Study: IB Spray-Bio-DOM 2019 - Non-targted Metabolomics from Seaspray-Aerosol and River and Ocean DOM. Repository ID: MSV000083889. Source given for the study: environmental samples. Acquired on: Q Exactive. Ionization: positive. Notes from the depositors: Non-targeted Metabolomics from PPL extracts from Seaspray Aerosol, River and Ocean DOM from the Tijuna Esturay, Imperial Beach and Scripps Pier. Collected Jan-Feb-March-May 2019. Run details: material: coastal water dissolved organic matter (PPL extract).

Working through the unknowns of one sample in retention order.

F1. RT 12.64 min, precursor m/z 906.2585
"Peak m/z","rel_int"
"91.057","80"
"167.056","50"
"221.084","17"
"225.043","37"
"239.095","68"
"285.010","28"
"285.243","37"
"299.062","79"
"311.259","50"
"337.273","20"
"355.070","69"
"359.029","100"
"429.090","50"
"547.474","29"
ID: Reads as siloxane background ion.

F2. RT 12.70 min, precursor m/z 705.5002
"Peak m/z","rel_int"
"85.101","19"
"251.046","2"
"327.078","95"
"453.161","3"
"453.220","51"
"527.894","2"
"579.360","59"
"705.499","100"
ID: Peaks explained: 579.360 C36H52O4P+, 453.220 C27H34O4P+, 327.078 C18H16O4P+. Tentative composition C45H70O4P+.
Structure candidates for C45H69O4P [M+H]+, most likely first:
- tris(2-nonylphenyl) phosphate, CCCCCCCCCc1ccccc1OP(=O)(Oc1ccccc1CCCCCCCCC)Oc1ccccc1CCCCCCCCC (9%)
- tris[2-(7-methyloctyl)phenyl] phosphate, CC(C)CCCCCCc1ccccc1OP(=O)(Oc1ccccc1CCCCCCC(C)C)Oc1ccccc1CCCCCCC(C)C (7%)
- tris(4-nonylphenyl) phosphate, CCCCCCCCCc1ccc(OP(=O)(Oc2ccc(CCCCCCCCC)cc2)Oc2ccc(CCCCCCCCC)cc2)cc1 (7%)
- CCCCCCC(C)(C)c1ccc(OP(=O)(Oc2ccc(C(C)(C)CCCCCC)cc2)Oc2ccc(C(C)(C)CCCCCC)cc2)cc1 (in silico) (4%)
- not listed (73%)

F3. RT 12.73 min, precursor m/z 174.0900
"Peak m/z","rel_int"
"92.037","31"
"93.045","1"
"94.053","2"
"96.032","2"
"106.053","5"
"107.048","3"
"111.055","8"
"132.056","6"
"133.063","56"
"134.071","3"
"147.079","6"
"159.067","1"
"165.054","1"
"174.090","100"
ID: Neutral losses: HCN to 147.079. Small ions: 134.071 C7H8N3+, 132.056 C7H6N3+.

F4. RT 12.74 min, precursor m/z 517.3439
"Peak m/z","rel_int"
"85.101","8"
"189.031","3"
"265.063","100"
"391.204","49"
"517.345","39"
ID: Tentative composition C31H50O4P+.

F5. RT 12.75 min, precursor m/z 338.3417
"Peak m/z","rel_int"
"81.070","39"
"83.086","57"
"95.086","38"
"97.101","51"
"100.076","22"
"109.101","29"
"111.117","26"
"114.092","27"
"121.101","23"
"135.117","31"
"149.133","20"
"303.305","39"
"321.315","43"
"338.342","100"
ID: Assigned ions: 321.315 C22H41O+, 97.101 C7H13+, 83.086 C6H11+, 81.070 C6H9+. Likely formula C22H43NO ([M+H]+, ion C22H44NO+).

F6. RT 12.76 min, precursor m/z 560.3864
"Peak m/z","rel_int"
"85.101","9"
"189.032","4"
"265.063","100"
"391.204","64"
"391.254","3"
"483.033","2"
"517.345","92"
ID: Ranked ion formulas (unconfirmed): C33H55NO4P+ 0.88. Assuming C33H55NO4P+: main product ions: 517.345 C31H50O4P+, 391.204 C22H32O4P+, 265.063 C13H14O4P+, 85.101 C6H13+.

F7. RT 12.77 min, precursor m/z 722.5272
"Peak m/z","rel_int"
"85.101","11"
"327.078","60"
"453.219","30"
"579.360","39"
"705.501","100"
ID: Fragments: 705.501 C45H70O4P+, 327.078 C18H16O4P+. Tentative composition C45H73NO4P+.
Structure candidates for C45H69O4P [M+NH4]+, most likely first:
- tris(4-nonylphenyl) phosphate, CCCCCCCCCc1ccc(OP(=O)(Oc2ccc(CCCCCCCCC)cc2)Oc2ccc(CCCCCCCCC)cc2)cc1 (20%)
- tris(2-nonylphenyl) phosphate, CCCCCCCCCc1ccccc1OP(=O)(Oc1ccccc1CCCCCCCCC)Oc1ccccc1CCCCCCCCC (5%)
- (3-nonylphenyl) bis(4-nonylphenyl) phosphate, CCCCCCCCCc1ccc(OP(=O)(Oc2ccc(CCCCCCCCC)cc2)Oc2cccc(CCCCCCCCC)c2)cc1 (3%)
- CC(C)CCCCCCc1ccc(OP(=O)(Oc2ccc(CCCCCCC(C)C)cc2)Oc2ccc(CCCCCCC(C)C)cc2)cc1 (in silico) (3%)
- not listed (69%)

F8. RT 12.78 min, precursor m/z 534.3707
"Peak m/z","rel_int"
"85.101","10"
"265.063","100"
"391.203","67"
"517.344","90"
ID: Fragments: 517.344 C31H50O4P+, 391.203 C22H32O4P+, 265.063 C13H14O4P+, 85.101 C6H13+. Tentative composition C31H53NO4P+.

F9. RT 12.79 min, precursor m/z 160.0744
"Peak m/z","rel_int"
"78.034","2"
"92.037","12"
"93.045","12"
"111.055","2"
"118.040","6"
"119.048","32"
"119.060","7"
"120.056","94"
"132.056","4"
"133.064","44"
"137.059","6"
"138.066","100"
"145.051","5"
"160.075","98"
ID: Neutral losses: HCN to 133.064. Small ions: 145.051 C7H5N4+, 120.056 C6H6N3+, 119.060 C7H7N2+, 118.040 C6H4N3+, 93.045 C5H5N2+.

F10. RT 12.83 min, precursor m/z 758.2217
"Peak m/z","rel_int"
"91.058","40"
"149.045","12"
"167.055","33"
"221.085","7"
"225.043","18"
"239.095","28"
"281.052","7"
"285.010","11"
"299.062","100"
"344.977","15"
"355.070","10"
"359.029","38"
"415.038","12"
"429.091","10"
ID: Reads as siloxane background ion.

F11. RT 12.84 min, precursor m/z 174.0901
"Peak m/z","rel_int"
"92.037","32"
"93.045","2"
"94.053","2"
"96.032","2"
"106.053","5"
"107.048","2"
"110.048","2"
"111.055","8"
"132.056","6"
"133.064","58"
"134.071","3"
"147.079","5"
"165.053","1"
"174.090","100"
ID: Small ions: 134.071 C7H8N3+, 132.056 C7H6N3+.

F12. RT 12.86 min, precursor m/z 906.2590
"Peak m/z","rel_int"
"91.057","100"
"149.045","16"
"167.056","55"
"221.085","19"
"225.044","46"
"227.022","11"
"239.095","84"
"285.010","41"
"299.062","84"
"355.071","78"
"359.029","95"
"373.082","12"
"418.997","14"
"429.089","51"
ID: Reads as siloxane background ion.

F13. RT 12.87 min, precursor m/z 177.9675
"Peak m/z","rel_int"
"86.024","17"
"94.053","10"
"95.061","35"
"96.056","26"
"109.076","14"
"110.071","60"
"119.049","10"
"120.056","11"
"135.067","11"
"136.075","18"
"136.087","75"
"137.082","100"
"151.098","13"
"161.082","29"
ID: No confident match or formula.

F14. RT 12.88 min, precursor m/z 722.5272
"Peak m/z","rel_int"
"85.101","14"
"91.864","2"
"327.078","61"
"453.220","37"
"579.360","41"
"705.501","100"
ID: Fragments: 705.501 C45H70O4P+, 579.360 C36H52O4P+, 453.220 C27H34O4P+, 327.078 C18H16O4P+, 85.101 C6H13+. Tentative composition C45H73NO4P+.
Structure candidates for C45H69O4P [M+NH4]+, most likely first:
- tris(4-nonylphenyl) phosphate, CCCCCCCCCc1ccc(OP(=O)(Oc2ccc(CCCCCCCCC)cc2)Oc2ccc(CCCCCCCCC)cc2)cc1 (20%)
- tris(2-nonylphenyl) phosphate, CCCCCCCCCc1ccccc1OP(=O)(Oc1ccccc1CCCCCCCCC)Oc1ccccc1CCCCCCCCC (5%)
- (3-nonylphenyl) bis(4-nonylphenyl) phosphate, CCCCCCCCCc1ccc(OP(=O)(Oc2ccc(CCCCCCCCC)cc2)Oc2cccc(CCCCCCCCC)c2)cc1 (3%)
- CC(C)CCCCCCc1ccc(OP(=O)(Oc2ccc(CCCCCCC(C)C)cc2)Oc2ccc(CCCCCCC(C)C)cc2)cc1 (in silico) (3%)
- not listed (69%)

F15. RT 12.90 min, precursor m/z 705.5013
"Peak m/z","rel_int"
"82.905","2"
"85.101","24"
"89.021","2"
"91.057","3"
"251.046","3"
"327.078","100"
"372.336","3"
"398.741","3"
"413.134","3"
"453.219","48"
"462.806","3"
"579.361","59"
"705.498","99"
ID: Fragment formulas: 579.361 C36H52O4P+, 453.219 C27H34O4P+, 327.078 C18H16O4P+, 85.101 C6H13+. Tentative composition C45H70O4P+.
Structure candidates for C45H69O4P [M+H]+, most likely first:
- tris(2-nonylphenyl) phosphate, CCCCCCCCCc1ccccc1OP(=O)(Oc1ccccc1CCCCCCCCC)Oc1ccccc1CCCCCCCCC (9%)
- tris[2-(7-methyloctyl)phenyl] phosphate, CC(C)CCCCCCc1ccccc1OP(=O)(Oc1ccccc1CCCCCCC(C)C)Oc1ccccc1CCCCCCC(C)C (7%)
- tris(4-nonylphenyl) phosphate, CCCCCCCCCc1ccc(OP(=O)(Oc2ccc(CCCCCCCCC)cc2)Oc2ccc(CCCCCCCCC)cc2)cc1 (7%)
- CCCCCCC(C)(C)c1ccc(OP(=O)(Oc2ccc(C(C)(C)CCCCCC)cc2)Oc2ccc(C(C)(C)CCCCCC)cc2)cc1 (in silico) (4%)
- not listed (73%)

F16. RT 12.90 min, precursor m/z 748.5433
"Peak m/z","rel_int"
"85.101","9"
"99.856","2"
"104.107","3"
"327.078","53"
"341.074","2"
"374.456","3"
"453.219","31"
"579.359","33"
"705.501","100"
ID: Ranked ion formulas (unconfirmed): C47H75NO4P+ 0.16. Small ions: 85.101 C6H13+.

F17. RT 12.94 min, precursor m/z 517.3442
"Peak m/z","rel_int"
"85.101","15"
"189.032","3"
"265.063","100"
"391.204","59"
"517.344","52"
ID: Fragments: 391.204 C22H32O4P+, 265.063 C13H14O4P+. Tentative composition C31H50O4P+.

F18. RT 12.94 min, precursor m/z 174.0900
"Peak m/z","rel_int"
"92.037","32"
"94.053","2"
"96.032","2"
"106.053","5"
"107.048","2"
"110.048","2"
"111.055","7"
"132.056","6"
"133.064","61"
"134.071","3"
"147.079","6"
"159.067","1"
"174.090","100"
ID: Small ions: 132.056 C7H6N3+.

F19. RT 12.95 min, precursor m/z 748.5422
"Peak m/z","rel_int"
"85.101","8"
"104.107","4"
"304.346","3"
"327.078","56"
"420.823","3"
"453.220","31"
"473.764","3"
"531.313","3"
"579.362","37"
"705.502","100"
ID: Ranked ion formulas (unconfirmed): C47H75NO4P+ 0.08. Small ions: 85.101 C6H13+.

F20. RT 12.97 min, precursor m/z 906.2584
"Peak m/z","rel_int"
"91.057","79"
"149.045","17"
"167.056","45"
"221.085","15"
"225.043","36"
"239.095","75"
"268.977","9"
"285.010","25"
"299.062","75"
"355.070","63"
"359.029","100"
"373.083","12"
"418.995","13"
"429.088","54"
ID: Reads as siloxane background ion.

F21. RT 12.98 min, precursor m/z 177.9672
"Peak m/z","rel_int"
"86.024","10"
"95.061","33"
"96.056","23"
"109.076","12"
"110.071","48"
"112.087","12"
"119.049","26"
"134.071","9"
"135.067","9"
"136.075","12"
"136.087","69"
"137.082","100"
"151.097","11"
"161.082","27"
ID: No annotation.

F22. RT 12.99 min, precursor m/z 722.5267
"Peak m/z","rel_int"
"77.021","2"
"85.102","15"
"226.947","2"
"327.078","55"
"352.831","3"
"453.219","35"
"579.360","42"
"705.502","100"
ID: Peaks explained: 705.502 C45H70O4P+, 579.360 C36H52O4P+, 327.078 C18H16O4P+. Tentative composition C45H73NO4P+.
Structure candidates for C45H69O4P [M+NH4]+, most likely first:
- tris(4-nonylphenyl) phosphate, CCCCCCCCCc1ccc(OP(=O)(Oc2ccc(CCCCCCCCC)cc2)Oc2ccc(CCCCCCCCC)cc2)cc1 (20%)
- tris(2-nonylphenyl) phosphate, CCCCCCCCCc1ccccc1OP(=O)(Oc1ccccc1CCCCCCCCC)Oc1ccccc1CCCCCCCCC (5%)
- (3-nonylphenyl) bis(4-nonylphenyl) phosphate, CCCCCCCCCc1ccc(OP(=O)(Oc2ccc(CCCCCCCCC)cc2)Oc2cccc(CCCCCCCCC)c2)cc1 (3%)
- CC(C)CCCCCCc1ccc(OP(=O)(Oc2ccc(CCCCCCC(C)C)cc2)Oc2ccc(CCCCCCC(C)C)cc2)cc1 (in silico) (3%)
- not listed (69%)

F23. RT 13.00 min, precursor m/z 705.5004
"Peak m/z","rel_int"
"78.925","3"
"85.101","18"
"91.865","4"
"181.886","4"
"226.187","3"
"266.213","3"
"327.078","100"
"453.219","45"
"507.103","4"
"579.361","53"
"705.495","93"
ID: Ranked ion formulas (unconfirmed): C45H70O4P+ 0.26. Small ions: 85.101 C6H13+.

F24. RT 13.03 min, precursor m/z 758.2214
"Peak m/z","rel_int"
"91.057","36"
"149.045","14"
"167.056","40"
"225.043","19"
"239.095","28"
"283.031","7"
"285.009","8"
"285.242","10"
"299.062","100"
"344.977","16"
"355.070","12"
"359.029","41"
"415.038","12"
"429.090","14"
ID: Reads as siloxane background ion.

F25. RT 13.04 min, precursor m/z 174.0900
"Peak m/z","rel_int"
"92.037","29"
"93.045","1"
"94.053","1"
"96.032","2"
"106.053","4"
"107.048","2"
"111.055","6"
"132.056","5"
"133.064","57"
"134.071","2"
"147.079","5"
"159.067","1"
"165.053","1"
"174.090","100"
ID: Small ions: 132.056 C7H6N3+.

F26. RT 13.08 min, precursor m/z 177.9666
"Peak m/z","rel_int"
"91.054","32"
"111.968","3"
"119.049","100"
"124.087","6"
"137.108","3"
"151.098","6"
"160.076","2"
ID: No annotation.

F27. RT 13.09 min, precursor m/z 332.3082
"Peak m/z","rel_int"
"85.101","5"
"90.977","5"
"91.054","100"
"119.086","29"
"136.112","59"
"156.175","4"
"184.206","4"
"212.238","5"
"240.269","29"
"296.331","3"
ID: Ranked ion formulas (unconfirmed): C20H43ClN+ 0.10. Small ions: 119.086 C9H11+, 91.054 C7H7+, 85.101 C6H13+.

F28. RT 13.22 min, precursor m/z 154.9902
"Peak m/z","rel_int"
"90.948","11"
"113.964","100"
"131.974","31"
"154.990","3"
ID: Reads as inorganic or metal-containing ion.

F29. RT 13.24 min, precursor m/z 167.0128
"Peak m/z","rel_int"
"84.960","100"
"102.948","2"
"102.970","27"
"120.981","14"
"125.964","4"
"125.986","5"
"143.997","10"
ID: Reads as inorganic or metal-containing ion.
